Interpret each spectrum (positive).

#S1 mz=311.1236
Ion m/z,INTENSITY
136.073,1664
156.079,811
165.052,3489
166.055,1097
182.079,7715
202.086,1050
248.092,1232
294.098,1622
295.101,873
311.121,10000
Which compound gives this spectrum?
[M+H]+ of C14H18N2O6; probably Glutamyltyrosine, NC(CCC(=O)NC(Cc1ccc(O)cc1)C(=O)O)C(=O)O or a near isomer. Estimated probability 0.74. Observed at 48 s.
Ranked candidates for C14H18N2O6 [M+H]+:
45% Glutamyltyrosine, NC(CCC(=O)NC(Cc1ccc(O)cc1)C(=O)O)C(=O)O
9% alpha-Glutamyl-Tyrosine, NC(CCC(=O)O)C(=O)NC(Cc1ccc(O)cc1)C(=O)O
5% NC(CCC(=O)NC(Cc1cccc(O)c1)C(=O)O)C(=O)O (in silico)
41% other
Fragment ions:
m/z 311.121 C14H19N2O6+ (precursor)
m/z 294.098 C14H16NO6+ (loss of NH3)
m/z 248.092 C13H14NO4+ (loss of CH5NO2)
m/z 202.086 C12H12NO2+
m/z 165.052 C4H9N2O5+
m/z 156.079 C11H10N+

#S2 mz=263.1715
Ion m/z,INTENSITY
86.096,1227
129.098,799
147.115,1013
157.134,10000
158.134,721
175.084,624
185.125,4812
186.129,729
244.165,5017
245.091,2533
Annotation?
Mass differences fit C6H6 to 185.125. Fragments with one fitting formula: 86.096 C5H12N+. Observed at 91 s.

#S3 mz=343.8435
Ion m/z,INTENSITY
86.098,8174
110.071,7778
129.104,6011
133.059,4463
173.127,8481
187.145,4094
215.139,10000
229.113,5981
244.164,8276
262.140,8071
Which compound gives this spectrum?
Fragments with one fitting formula: 129.104 C6H13N2O+, 86.098 C5H12N+. Possible markers: 86.098 (leucine or isoleucine immonium). Observed at 94 s.

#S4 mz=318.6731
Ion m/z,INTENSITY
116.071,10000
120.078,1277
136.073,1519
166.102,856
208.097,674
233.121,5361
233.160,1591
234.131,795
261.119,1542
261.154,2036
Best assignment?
Fragments with one fitting formula: 116.071 C5H10NO2+. Observed at 187 s.

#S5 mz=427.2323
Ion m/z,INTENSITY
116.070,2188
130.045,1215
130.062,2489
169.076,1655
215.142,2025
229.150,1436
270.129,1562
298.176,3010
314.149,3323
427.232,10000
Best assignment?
Fragments with one fitting formula: 116.070 C5H10NO2+. Observed at 209 s.

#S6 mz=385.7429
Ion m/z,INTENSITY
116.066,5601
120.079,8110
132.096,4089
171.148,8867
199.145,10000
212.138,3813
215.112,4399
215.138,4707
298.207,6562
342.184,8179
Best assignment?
No annotation. Observed at 226 s.

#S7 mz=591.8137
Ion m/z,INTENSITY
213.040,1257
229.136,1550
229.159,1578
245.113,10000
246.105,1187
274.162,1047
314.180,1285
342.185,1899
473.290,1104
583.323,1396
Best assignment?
No confident match or formula. Observed at 265 s.

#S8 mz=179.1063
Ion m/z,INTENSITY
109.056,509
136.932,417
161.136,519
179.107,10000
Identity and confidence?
Tentative composition C11H15O2+. Observed at 285 s.

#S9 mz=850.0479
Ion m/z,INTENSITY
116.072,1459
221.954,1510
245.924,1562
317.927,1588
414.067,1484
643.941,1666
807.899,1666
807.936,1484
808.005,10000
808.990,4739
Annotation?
Mass differences fit C3H6 to 808.005. Fragments with one fitting formula: 116.072 C5H10NO2+. Observed at 301 s.

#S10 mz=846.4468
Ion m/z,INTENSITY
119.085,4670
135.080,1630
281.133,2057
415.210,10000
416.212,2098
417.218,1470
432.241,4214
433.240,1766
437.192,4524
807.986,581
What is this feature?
Tentative composition C48H64NO12+. Another ion of the same compound would help confirm this. Estimated probability 0.66. Observed at 313 s.
Fragment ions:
m/z 417.218 C31H29O+
m/z 281.133 C22H17+
m/z 135.080 C9H11O+
m/z 119.085 C9H11+

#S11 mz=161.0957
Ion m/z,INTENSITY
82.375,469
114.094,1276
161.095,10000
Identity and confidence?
Tentative composition C11H13O+. Possibly formed in the source. Observed at 342 s.

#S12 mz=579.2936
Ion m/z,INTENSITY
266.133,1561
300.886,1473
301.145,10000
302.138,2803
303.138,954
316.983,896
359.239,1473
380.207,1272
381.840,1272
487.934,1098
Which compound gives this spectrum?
Tentatively Butyl isobutyl phthalate, CCCCOC(=O)c1ccccc1C(=O)OCC(C)C or a related isomer (C16H22O4, [2M+Na]+). Class: Benzene and substituted derivatives. Another ion of the same compound would help confirm this. Estimated probability 0.52. Observed at 381 s.
Fragment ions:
m/z 301.145 C18H21O4+

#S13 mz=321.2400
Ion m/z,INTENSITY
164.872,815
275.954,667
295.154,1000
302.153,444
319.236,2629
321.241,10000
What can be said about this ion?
Tentative composition C18H34NaO3+. Another ion of the same compound would help confirm this. Observed at 439 s.

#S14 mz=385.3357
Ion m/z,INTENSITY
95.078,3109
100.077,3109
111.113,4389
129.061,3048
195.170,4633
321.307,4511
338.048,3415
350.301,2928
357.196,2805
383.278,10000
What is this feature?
Mass differences fit H2O + NH3 to 350.301. Observed at 455 s.

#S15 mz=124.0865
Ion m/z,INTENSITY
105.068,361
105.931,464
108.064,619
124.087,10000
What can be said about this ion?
Tentative composition C6H10N3+. Observed at 492 s.

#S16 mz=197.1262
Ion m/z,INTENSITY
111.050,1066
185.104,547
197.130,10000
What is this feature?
Tentative composition C10H17N2O2+. This scan alone may not settle the call. Observed at 567 s.

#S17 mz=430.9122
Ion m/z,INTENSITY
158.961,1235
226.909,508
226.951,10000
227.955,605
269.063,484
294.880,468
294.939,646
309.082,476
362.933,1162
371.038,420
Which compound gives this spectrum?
Likely inorganic or metal-containing ion. Estimated probability 0.80. Observed at 596 s.

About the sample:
Sample origin: Staphylococcus epidermidis
Acquired on: maXis
Preparation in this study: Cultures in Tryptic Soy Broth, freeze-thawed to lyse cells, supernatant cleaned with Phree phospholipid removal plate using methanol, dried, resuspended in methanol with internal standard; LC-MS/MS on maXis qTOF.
Setting: healthy human skin isolate
Extract: methanol
Material: bacterial culture supernatant extract
Medium: Tryptic Soy Broth
Project: Staphylococcus healthy skin isolates
Accession: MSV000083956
